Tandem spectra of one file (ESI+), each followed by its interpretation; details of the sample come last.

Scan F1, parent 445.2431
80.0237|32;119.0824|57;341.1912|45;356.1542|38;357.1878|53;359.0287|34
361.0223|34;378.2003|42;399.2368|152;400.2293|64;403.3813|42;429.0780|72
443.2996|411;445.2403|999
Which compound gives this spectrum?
Precursor loses CH2O2 to 399.2368. Fragments with one fitting formula: 80.0237 C3H2N3+. Retention 570 s.

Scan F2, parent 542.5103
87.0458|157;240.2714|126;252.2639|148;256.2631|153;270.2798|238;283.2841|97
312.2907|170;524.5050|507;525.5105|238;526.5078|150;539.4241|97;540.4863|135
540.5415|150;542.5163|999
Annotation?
Best ion formula, uncertain: C33H68NO4+. A better scan would help confirm this. Retention 544 s.

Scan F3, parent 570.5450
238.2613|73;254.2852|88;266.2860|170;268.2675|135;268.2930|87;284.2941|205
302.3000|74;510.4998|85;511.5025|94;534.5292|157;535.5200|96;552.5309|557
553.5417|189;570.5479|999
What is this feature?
Precursor loses H2O to 552.5309. Likely formula C35H71NO4 ([M+H]+, ion C35H72NO4+). (p = 0.75). Retention 578 s.

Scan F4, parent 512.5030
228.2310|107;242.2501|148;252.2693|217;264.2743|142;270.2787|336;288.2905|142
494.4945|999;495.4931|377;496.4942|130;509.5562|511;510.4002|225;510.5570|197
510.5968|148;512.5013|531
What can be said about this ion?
Likely formula C32H65NO3 ([M+H]+, ion C32H66NO3+). Retention 562 s.

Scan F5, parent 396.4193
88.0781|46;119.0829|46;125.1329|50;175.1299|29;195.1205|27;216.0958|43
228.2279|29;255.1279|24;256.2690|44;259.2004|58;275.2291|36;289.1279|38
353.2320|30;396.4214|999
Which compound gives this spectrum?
Best ion formula, uncertain: C26H54NO+. A better scan would help confirm this. Retention 563 s.

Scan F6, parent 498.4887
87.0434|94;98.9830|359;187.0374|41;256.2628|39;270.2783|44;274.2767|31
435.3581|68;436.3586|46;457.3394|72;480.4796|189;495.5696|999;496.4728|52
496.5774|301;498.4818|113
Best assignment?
The ion is C31H64NO3+. A better scan would help confirm this. Some main peaks are unassigned, so the spectrum may be mixed. Retention 549 s.

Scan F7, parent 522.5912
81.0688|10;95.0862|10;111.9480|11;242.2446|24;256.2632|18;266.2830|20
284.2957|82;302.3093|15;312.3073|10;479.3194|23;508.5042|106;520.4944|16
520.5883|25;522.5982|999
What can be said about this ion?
Fragments with one fitting formula: 95.0862 C7H11+. Retention 585 s.

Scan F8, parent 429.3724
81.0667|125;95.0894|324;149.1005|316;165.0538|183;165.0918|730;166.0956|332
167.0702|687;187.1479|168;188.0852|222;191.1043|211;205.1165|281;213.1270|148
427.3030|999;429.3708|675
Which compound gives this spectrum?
Best ion formula, uncertain: C29H49O2+. Some main peaks are unassigned, so the spectrum may be mixed. Retention 556 s.

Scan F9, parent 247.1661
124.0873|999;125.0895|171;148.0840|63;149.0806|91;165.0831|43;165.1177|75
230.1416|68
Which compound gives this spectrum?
Best ion formula, uncertain: C12H19N6+. A better scan would help confirm this. (p = 0.90). Retention 579 s.

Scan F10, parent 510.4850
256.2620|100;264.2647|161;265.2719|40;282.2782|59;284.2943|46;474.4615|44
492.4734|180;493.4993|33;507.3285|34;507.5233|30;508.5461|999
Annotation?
Precursor loses H2O to 492.4734. The ion is C32H64NO3+. A better scan would help confirm this. Some main peaks are unassigned, so the spectrum may be mixed. Retention 556 s.

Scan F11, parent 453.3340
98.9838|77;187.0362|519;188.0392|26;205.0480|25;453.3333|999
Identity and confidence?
Best ion formula, uncertain: C28H46NaO3+. (p = 0.58). Retention 554 s.
Possible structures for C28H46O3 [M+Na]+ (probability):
11% Cc1c(O)cc2c(c1C=O)OC(C)(CCCC(C)CCCC(C)CCCC(C)C)CC2
10% Cc1cc(O)c(C=O)c2c1OC(C)(CCCC(C)CCCC(C)CCCC(C)C)CC2
6% CC(=O)c1c(O)ccc2c1OC(C)(CCCC(C)CCCC(C)CCCC(C)C)CC2
4% CC(=O)c1cc2c(cc1O)OC(C)(CCCC(C)CCCC(C)CCCC(C)C)CC2
69% none of these

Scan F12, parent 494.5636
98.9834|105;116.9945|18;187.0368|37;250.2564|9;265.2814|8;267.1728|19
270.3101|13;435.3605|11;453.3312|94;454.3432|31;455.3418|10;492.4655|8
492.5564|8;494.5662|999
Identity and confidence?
Best ion formula, uncertain: C34H72N+. A better scan would help confirm this. Retention 554 s.

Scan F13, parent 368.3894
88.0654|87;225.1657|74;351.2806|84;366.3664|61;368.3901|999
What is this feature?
Best ion formula, uncertain: C24H50NO+. Retention 569 s.

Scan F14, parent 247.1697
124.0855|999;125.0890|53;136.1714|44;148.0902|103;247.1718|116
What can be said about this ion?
Best ion formula, uncertain: C16H23O2+. A better scan would help confirm this. Some main peaks are unassigned, so the spectrum may be mixed. Retention 575 s.

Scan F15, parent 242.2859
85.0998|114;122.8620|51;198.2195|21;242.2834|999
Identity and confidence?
Best ion formula, uncertain: C16H36N+. A better scan would help confirm this. Retention 580 s.

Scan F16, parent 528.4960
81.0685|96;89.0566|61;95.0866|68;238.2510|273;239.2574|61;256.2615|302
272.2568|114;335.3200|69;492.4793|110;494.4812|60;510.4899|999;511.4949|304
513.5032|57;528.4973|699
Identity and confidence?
Tentatively the lipid Cer 32:0;O3 (C32H65NO4, [M+H]+). (p = 0.51). Retention 553 s.

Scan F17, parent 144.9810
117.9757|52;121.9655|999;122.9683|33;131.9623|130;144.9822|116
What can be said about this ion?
Reads as inorganic or metal-containing ion. (p = 0.80). Retention 590 s.

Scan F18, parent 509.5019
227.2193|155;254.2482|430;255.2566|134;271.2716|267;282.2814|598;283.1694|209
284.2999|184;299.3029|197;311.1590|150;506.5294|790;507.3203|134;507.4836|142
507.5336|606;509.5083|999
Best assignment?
No annotation. Retention 581 s.

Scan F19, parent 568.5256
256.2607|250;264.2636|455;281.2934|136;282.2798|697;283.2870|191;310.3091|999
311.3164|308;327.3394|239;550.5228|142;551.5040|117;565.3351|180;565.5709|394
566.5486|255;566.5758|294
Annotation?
Best ion formula, uncertain: C35H70NO4+. A better scan would help confirm this. Retention 568 s.

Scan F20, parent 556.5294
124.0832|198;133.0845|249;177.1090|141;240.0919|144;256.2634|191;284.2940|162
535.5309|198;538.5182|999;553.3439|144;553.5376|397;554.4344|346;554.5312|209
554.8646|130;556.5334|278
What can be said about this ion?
Precursor loses H2O to 538.5182. The ion is C34H70NO4+. Retention 587 s.

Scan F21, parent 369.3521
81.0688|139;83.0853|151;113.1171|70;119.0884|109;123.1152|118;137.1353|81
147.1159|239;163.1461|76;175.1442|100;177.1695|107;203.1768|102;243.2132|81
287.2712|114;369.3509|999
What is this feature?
The ion is C27H45+. Retention 576 s.

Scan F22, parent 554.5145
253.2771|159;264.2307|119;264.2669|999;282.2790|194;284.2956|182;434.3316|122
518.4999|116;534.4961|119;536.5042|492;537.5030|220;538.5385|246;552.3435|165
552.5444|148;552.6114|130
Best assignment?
Precursor loses H2O to 536.5042. Probably Cer 34:1;O3, C34H67NO4, as [M+H]+. (p = 0.75). Retention 571 s.

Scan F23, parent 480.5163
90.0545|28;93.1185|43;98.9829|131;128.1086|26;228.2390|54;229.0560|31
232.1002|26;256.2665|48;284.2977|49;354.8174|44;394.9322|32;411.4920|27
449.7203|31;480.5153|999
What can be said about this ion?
Best ion formula, uncertain: C32H66NO+. A better scan would help confirm this. Retention 565 s.

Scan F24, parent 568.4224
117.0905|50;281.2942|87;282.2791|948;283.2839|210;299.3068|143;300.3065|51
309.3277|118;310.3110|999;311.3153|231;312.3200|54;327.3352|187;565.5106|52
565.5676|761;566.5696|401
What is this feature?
Best ion formula, uncertain: C32H58NO7+. A better scan would help confirm this. Retention 546 s.

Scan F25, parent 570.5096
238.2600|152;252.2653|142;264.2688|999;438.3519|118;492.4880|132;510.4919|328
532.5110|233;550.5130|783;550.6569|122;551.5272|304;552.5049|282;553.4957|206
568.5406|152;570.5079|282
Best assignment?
Best ion formula, uncertain: C34H68NO5+. Retention 566 s.

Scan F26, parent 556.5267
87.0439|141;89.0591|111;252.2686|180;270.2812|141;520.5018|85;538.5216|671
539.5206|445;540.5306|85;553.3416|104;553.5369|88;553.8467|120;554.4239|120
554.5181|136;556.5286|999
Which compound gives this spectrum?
The ion is C34H70NO4+. A better scan would help confirm this. Retention 563 s.

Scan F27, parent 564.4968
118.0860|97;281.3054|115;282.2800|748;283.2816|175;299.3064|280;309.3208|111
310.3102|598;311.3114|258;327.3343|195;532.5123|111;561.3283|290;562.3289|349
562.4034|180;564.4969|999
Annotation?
The ion is C33H67NNaO4+. Another ion of the same compound would help confirm this. Retention 564 s.

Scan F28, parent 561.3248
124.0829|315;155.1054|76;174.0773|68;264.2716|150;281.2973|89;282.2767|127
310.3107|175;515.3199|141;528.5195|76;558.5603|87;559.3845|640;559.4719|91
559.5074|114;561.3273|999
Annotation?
Precursor loses CH2O2 to 515.3199. Retention 569 s.

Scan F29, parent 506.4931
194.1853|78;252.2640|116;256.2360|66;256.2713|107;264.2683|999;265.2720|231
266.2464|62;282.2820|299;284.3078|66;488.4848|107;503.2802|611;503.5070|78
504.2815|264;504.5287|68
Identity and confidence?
Best ion formula, uncertain: C33H64NO2+. Retention 570 s.

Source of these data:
Organism or sample type: Homo sapiens
Acquired on: maXis
Preparation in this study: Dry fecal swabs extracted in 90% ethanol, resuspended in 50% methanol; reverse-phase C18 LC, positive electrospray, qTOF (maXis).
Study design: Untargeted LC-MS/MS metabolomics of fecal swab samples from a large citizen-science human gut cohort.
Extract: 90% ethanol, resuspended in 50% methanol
Material: feces
Dataset: AmericanGut3K dataset
